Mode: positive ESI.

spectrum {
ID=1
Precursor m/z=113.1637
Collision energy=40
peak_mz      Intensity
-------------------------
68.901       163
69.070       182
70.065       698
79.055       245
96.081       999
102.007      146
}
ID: Unknown. Retention time: 706 s.

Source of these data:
Acquired on: Thermo Q Exactive HF-X Orbitrap
Sample metadata: method: positive ion data-dependent MS/MS; run type: pooled QC; material: Blood (serum); chromatography: HILIC; SeQuant ZIC- pHILIC (150 x 2.1mm,5um)
Project: Aromatic Microbial Metabolite Hippuric Acid Potentiates Pro-Inflammatory Responses in Macrophages through TLR-MyD88 Signaling and Lipid Remodeling - Non-targeted metabolomics of C57BL/6 mice infected with Escherichia coli
Repository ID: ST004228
